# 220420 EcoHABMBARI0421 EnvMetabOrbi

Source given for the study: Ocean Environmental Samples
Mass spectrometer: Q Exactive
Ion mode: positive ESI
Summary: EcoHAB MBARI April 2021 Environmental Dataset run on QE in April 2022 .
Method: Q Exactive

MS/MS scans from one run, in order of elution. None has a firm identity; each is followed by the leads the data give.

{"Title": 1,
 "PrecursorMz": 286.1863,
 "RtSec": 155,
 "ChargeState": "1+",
 "ions": [[237.1338, 45, "C10H21O6+ (CH7NO lost)"], [219.1231, 195, "C10H19O5+ (CH9NO2 lost)"], [207.1231, 128, "C9H19O5+ (C2H9NO2 lost)"], [195.1228, 119, "C8H19O5+ (C3H9NO2 lost)"], [163.0966, 75], [151.0966, 76, "C6H15O4+ (C5H13NO3 lost)"], [133.0861, 156, "C6H13O3+ (C5H15NO4 lost)"], [131.0705, 261, "C6H11O3+ (C5H17NO4 lost)"], [121.0861, 75, "C5H13O3+ (C6H15NO4 lost)"], [103.0756, 42, "C5H11O2+ (C6H17NO5 lost)"], [89.0599, 206, "C4H9O2+ (C7H19NO5 lost)"], [87.0443, 1000, "C4H7O2+ (C7H21NO5 lost)"]]}
Annotation: C11H28NO7+; most likely C11H24O7 as [M+NH4]+. No structure assigned. Likely class: Organooxygen compounds. Confidence 0.87.
Ranked candidates for C11H24O7 [M+NH4]+: COC(O)COCCOCCOCCOCCO 23% | something else 77%

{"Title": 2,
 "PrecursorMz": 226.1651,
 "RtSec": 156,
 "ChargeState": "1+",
 "ions": [[209.1386, 642, "C9H21O5+ (NH3 lost)"], [177.1122, 40], [165.1124, 44, "C7H17O4+ (C2H7NO lost)"], [147.1017, 130, "C7H15O3+ from *CCOCCOCCOC"], [133.0861, 330, "C6H13O3+ (C3H11NO2 lost)"], [121.0863, 43, "C5H13O3+ (C4H11NO2 lost)"], [103.0755, 1000, "C5H11O2+ from *CCOCCOC"], [89.0599, 496, "C4H9O2+ (C5H15NO3 lost)"]]}
Annotation: Likely COCCOCCOCCOCCO (C9H20O5, [M+NH4]+). Likely class: Organooxygen compounds. Confidence 0.81.
Ranked candidates for C9H20O5 [M+NH4]+: COCCOCCOCCOCCO 81% | something else 19%

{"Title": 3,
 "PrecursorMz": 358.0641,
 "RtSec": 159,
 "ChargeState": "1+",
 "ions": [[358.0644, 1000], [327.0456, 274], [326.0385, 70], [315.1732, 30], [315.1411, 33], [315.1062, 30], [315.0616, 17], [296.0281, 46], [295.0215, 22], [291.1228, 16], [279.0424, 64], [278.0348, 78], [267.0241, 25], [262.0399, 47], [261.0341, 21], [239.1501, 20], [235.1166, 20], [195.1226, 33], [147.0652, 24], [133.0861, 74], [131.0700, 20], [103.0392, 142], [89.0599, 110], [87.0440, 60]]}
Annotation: Mass differences fit CH4O to 326.0385. By mass alone: 147.0652 C6H11O4+, 133.0861 C6H13O3+, 131.0700 C6H11O3+, 103.0392 C4H7O3+, 89.0599 C4H9O2+, 87.0440 C4H7O2+. Commonly read as 133.0861 (polyethylene glycol unit), 89.0599 (polyethylene glycol unit), though other structures fit.

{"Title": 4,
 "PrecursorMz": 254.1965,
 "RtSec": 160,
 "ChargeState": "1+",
 "ions": [[239.0619, 26], [237.1336, 34], [209.1387, 123, "C9H21O5+ (C2H7N lost)"], [193.1075, 45], [191.1070, 22], [175.0968, 954], [167.0164, 149], [153.0785, 40], [152.0709, 20], [151.0967, 984, "C6H15O4+ (C5H13NO lost)"], [133.0863, 109, "C6H13O3+ (C5H15NO2 lost)"], [131.0704, 67, "C6H11O3+ (C5H17NO2 lost)"], [117.0548, 148, "C5H9O3+ (C6H19NO2 lost)"], [107.0703, 28], [103.0754, 79, "C5H11O2+ (C6H17NO3 lost)"], [103.0391, 28], [89.0599, 498, "C4H9O2+ (C7H19NO3 lost)"], [87.0443, 1000, "C4H7O2+ (C7H21NO3 lost)"]]}
Annotation: C11H28NO5+; most likely C11H24O5 as [M+NH4]+. No structure assigned. Likely class: Organooxygen compounds. Confidence 0.76.

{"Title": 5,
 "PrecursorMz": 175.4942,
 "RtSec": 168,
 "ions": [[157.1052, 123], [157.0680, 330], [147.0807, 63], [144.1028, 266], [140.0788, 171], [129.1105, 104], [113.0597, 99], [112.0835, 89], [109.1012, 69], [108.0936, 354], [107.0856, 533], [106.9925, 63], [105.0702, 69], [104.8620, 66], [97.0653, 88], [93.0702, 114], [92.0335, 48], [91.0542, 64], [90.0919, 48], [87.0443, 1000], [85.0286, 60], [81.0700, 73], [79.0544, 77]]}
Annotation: Reads as siloxane background ion. A better scan would help confirm this. Confidence 0.93.

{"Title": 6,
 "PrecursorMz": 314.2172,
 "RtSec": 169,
 "ions": [[297.1547, 349], [283.1755, 313, "C12H27O7+ (CH5N lost)"], [279.1446, 52], [269.1593, 62, "C11H25O7+ (C2H7N lost)"], [251.1490, 93, "C11H23O6+ (C2H9NO lost)"], [239.1490, 58, "C10H23O6+ (C3H9NO lost)"], [235.1183, 30], [219.1227, 21], [207.1228, 21], [195.1229, 73, "C8H19O5+ (C5H13NO2 lost)"], [191.0914, 61], [177.1123, 198], [175.0967, 240], [165.1123, 27], [163.0968, 72, "C7H15O4+ (C6H17NO3 lost)"], [151.0967, 76, "C6H15O4+ (C7H17NO3 lost)"], [147.0798, 41, "C10H11O+ (C3H21NO6 lost)"], [147.0656, 90, "C6H11O4+ (C7H21NO3 lost)"], [133.0861, 526, "C6H13O3+ (C7H19NO4 lost)"], [131.0704, 286, "C6H11O3+ (C7H21NO4 lost)"], [121.0861, 20], [107.0704, 27], [103.0754, 54, "C5H11O2+"], [103.0391, 1000, "C4H7O3+"], [89.0599, 959, "C4H9O2+"], [87.0442, 411, "C4H7O2+"]]}
Annotation: Best ion formula, uncertain: C13H32NO7+. Confidence 0.59.

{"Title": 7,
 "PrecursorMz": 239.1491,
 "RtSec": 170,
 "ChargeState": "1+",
 "ions": [[239.1484, 59, "C10H23O6+ precursor"], [230.7810, 25], [222.1421, 50], [221.1165, 46], [179.1067, 41], [177.1125, 28], [165.0917, 39], [163.0753, 36], [161.0961, 60], [155.9642, 23], [151.0969, 28], [141.0171, 95], [137.0596, 27], [134.0896, 106], [133.0862, 470, "C6H13O3+ from *CCOCCOCCO"], [123.0805, 37], [119.0858, 30], [111.1171, 36], [105.0336, 43, "C7H5O+ (C3H18O5 lost)"], [95.0493, 23], [91.8919, 26], [90.0632, 49], [89.0599, 1000, "C4H9O2+ from *CCOCCO"]]}
Annotation: Likely pentaethylene glycol, OCCOCCOCCOCCOCCO (C10H22O6, [M+H]+). Likely class: Organooxygen compounds. Confidence 0.85.
Ranked candidates for C10H22O6 [M+H]+: pentaethylene glycol, OCCOCCOCCOCCOCCO 85% | something else 15%

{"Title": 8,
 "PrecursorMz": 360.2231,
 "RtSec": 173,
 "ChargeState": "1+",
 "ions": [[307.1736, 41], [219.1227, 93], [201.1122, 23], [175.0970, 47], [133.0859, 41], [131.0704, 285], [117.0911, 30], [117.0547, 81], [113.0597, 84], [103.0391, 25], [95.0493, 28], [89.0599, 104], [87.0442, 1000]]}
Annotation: By mass alone: 131.0704 C6H11O3+, 117.0547 C5H9O3+, 113.0597 C6H9O2+, 89.0599 C4H9O2+, 87.0442 C4H7O2+.

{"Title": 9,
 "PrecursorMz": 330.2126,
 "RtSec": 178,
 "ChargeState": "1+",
 "ions": [[269.1595, 22], [263.1501, 59, "C12H23O6+ (CH9NO2 lost)"], [251.1493, 28], [239.1491, 88, "C10H23O6+ (C3H9NO2 lost)"], [207.1227, 54], [195.1229, 41, "C8H19O5+ (C5H13NO3 lost)"], [177.1122, 51, "C8H17O4+ (C5H15NO4 lost)"], [175.0967, 287, "C8H15O4+ (C5H17NO4 lost)"], [163.0968, 60, "C7H15O4+ (C6H17NO4 lost)"], [157.0866, 26], [133.0861, 139, "C6H13O3+ (C7H19NO5 lost)"], [131.0705, 179, "C6H11O3+ (C7H21NO5 lost)"], [103.0756, 43, "C5H11O2+"], [89.0599, 272, "C4H9O2+"], [87.0443, 1000, "C4H7O2+"]]}
Annotation: C13H32NO8+; most likely C13H28O8 as [M+NH4]+. No structure assigned. Likely class: Organooxygen compounds. Confidence 0.81.
Ranked candidates for C13H28O8 [M+NH4]+: OCCOCCOCCOCCOCCOCC(O)CO 6% | COC(O)COCCOCCOCCOCCOCCO 5% | something else 89%

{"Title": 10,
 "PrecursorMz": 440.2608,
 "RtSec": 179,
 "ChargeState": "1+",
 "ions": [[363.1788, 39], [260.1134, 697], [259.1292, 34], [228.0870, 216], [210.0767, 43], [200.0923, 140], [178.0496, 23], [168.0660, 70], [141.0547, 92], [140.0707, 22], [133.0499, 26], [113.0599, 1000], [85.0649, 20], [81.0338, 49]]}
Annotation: By mass alone: 168.0660 C8H10NO3+, 141.0547 C7H9O3+, 113.0599 C6H9O2+.

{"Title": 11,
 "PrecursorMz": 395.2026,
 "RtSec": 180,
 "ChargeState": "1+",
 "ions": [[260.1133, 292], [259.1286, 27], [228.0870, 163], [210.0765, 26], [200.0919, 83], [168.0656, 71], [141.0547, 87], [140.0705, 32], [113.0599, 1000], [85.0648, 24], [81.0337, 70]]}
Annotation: By mass alone: 168.0656 C8H10NO3+, 141.0547 C7H9O3+, 113.0599 C6H9O2+, 81.0337 C5H5O+.

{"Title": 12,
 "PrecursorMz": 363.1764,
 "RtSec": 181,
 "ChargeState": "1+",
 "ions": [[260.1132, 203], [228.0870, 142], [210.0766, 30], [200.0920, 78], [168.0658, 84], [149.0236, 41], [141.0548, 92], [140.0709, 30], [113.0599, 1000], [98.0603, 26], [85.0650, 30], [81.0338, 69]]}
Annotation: Formula candidates: C15H27N2O8+ 0.87. If right, neutral C15H26N2O8, [M+H]+. If C15H27N2O8+: assigned ions: 260.1132 C11H18NO6+, 228.0870 C10H14NO5+, 200.0920 C9H14NO4+, 168.0658 C8H10NO3+, 149.0236 C8H5O3+, 141.0548 C7H9O3+, 113.0599 C6H9O2+, 81.0338 C5H5O+.

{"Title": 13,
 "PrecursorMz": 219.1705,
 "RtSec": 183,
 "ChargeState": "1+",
 "ions": [[184.1054, 211], [175.0973, 24], [174.1128, 799, "C8H16NO3+ (C2H7N lost)"], [166.0946, 66], [157.0865, 37], [156.1020, 1000, "C8H14NO2+ (C2H9NO lost)"], [139.0755, 359], [138.0916, 81, "C8H12NO+ (C2H11NO2 lost)"], [128.1072, 92, "C7H14NO+ (C3H9NO2 lost)"], [128.0784, 21], [111.0804, 86, "C7H11O+ (C3H12N2O2 lost)"], [100.0473, 31], [99.0443, 23], [95.0856, 29], [87.0447, 44, "C4H7O2+ (C6H16N2O lost)"], [83.0857, 32], [82.9450, 74]]}
Annotation: C10H23N2O3+; most likely C10H19NO3 as [M+NH4]+. No structure assigned. Confidence 0.87.

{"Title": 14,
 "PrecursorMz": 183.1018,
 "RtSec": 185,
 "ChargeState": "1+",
 "ions": [[183.1013, 217, "C10H15O3+ precursor"], [165.0913, 448, "C10H13O2+ (H2O lost)"], [165.0550, 32], [159.9696, 139], [155.1069, 108, "C9H15O2+ (CO lost)"], [147.0809, 95, "C10H11O+ (2 H2O lost)"], [141.9589, 232], [141.0913, 62, "C8H13O2+ (C2H2O lost)"], [137.0963, 219, "C9H13O+ (CH2O2 lost)"], [137.0597, 30], [131.9745, 223], [127.0754, 60, "C7H11O2+ (C3H4O lost)"], [125.0599, 231, "C7H9O2+ (C3H6O lost)"], [123.0806, 272, "C8H11O+ (C2H4O2 lost)"], [123.0443, 25], [119.0858, 99, "C9H11+ (CH2O2 + H2O lost)"], [113.9639, 1000], [109.1014, 62, "C8H13+ (C2H2O3 lost)"], [109.0650, 43, "C7H9O+ (C3H6O2 lost)"], [105.0701, 40], [99.0442, 294, "C5H7O2+ (C5H8O lost)"], [97.0648, 101, "C6H9O+ (C4H6O2 lost)"], [95.0857, 152, "C7H11+ (C3H4O3 lost)"], [95.0493, 32], [93.0699, 98, "C7H9+ (C3H6O3 lost)"], [90.9478, 58], [81.0702, 52, "C6H9+ (C4H6O3 lost)"]]}
Annotation: C10H15O3+; most likely C10H14O3 as [M+H]+. No structure assigned. Confidence 0.83.

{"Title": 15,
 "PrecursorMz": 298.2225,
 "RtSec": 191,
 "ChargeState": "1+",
 "ions": [[298.2233, 36, "C13H32NO6+ precursor"], [253.1648, 180, "C11H25O6+ (C2H7N lost)"], [237.1339, 32], [219.1231, 147], [195.1229, 1000, "C8H19O5+ (C5H13NO lost)"], [177.1125, 62], [151.0967, 54, "C6H15O4+ (C7H17NO2 lost)"], [147.1018, 43, "C7H15O3+ (C6H17NO3 lost)"], [133.0861, 337, "C6H13O3+ (C7H19NO3 lost)"], [131.0705, 142, "C6H11O3+ (C7H21NO3 lost)"], [117.0548, 146, "C5H9O3+ (C8H23NO3 lost)"], [107.0703, 33], [103.0755, 139, "C5H11O2+ (C8H21NO4 lost)"], [103.0390, 33], [89.0599, 486, "C4H9O2+"], [87.0443, 888, "C4H7O2+"]]}
Annotation: Best ion formula, uncertain: C13H32NO6+. Confidence 0.61.

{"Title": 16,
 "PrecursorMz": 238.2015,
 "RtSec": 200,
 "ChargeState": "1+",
 "ions": [[238.2009, 122, "C11H28NO4+ precursor"], [220.1342, 37], [193.1437, 1000, "C9H21O4+ (C2H7N lost)"], [192.1023, 23], [178.0851, 34], [175.1332, 134, "C9H19O3+ (C2H9NO lost)"], [168.0563, 44], [140.0244, 81], [139.0215, 126], [135.1018, 40, "C6H15O3+ (C5H13NO lost)"], [132.0455, 21], [129.0909, 23], [117.0912, 948, "C6H13O2+ (C5H15NO2 lost)"], [117.0548, 41, "C5H9O3+ (C6H19NO lost)"], [115.0752, 34], [112.1201, 32], [99.0805, 40, "C6H11O+ (C5H17NO3 lost)"], [87.0442, 78, "C4H7O2+ (C7H21NO2 lost)"]]}
Annotation: Best ion formula, uncertain: C11H28NO4+. The call may need more than this one scan. Confidence 0.65.
